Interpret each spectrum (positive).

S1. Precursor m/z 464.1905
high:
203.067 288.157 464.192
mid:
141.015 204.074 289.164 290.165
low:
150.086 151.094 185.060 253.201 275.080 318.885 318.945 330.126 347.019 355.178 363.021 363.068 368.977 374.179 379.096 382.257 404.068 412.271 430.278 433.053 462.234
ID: C23H30NO9+; most likely C23H29NO9 as [M+H]+. No structure assigned. Class: Organooxygen compounds. This scan alone may not settle the call. Confidence 0.91. RT = 180 s.
Annotated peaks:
151.094 C6H15O4+
185.060 C12H9O2+
203.067 C12H11O3+
288.157 C17H22NO3+
289.164 C14H25O6+
363.068 C17H15O9+
464.192 precursor
Structure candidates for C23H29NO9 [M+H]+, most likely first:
COc1cc(C=CC=CC(=O)N2CCCCC2)ccc1OC1OC(C(=O)O)C(O)C(O)C1O (in silico) 0.19
COc1ccc(C=CC=CC(=O)N2CCCCC2)cc1OC1OC(C(=O)O)C(O)C(O)C1O (in silico) 0.03
something else 0.78

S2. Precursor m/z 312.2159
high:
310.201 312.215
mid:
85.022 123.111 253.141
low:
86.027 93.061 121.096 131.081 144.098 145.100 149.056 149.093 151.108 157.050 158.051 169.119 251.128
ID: Composition C17H30NO4+; not identified further. RT = 180 s

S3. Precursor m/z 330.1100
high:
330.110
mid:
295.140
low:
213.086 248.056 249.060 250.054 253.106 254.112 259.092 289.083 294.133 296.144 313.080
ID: Ion formula probably C16H17ClN5O+. Confidence 0.63. RT = 181 s.
Annotated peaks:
248.056 C12H11ClN3O+ loss of C4H6N2
253.106 C14H13N4O+ loss of C2H4ClN
289.083 C14H14ClN4O+ loss of C2H3N
294.133 C16H16N5O+ loss of HCl
313.080 C16H14ClN4O+ loss of NH3
330.110 precursor

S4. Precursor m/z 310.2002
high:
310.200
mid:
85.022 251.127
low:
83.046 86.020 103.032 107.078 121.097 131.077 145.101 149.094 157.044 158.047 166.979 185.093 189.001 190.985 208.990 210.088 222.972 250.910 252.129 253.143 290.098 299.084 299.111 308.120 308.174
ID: Composition C17H28NO4+; not identified further. This scan alone may not settle the call. RT = 182 s

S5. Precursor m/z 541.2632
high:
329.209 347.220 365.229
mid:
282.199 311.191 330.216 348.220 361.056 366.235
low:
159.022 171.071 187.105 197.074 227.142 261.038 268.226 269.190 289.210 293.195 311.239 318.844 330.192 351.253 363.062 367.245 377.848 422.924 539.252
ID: C27H41O11+; most likely C27H40O11 as [M+H]+. No structure assigned. Class: Steroids and steroid derivatives. Confidence 0.89. RT = 183 s.
Annotated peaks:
227.142 C16H19O+
261.038 C13H9O6+
269.190 C19H25O+
293.195 C14H29O6+
329.209 C21H29O3+
347.220 C21H31O4+
351.253 C21H35O4+
365.229 C21H33O5+
367.245 C21H35O5+
Structure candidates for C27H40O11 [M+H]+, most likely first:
CC12CCC(OC3OC(C(=O)O)C(O)C(O)C3O)CC1CCC1C2C(=O)CC2(C)C1CCC2(O)C(=O)CO 0.39
CC12CCC(O)CC1CCC1C2C(=O)CC2(C)C1CCC2(O)C(=O)COC1OC(C(=O)O)C(O)C(O)C1O 0.25
something else 0.36

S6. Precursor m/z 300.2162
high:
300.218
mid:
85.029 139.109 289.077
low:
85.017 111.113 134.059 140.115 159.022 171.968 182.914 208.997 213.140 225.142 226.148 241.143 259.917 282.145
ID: Ion formula probably C16H30NO4+. This scan alone may not settle the call. RT = 183 s

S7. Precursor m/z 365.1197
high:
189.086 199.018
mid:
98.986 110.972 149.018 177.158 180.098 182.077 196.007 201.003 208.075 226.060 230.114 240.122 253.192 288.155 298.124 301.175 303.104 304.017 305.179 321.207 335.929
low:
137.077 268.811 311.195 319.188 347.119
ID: Ion formula probably C16H22NaO8+. RT = 184 s

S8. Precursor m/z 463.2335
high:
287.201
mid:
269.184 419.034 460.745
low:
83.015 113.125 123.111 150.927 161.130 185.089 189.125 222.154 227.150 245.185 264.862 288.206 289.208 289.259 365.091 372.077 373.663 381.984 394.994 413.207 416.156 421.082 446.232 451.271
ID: Ion formula probably C25H35O8+. Confidence 0.53. RT = 189 s.
Annotated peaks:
189.125 C13H17O+
287.201 C19H27O2+

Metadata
Sample origin: Homo sapiens
Acquired on: maXis
Study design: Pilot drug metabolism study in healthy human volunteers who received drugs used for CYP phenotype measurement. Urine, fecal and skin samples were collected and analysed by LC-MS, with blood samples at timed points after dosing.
Material: urine
Clinical group: healthy
Project: DrugMetabolism
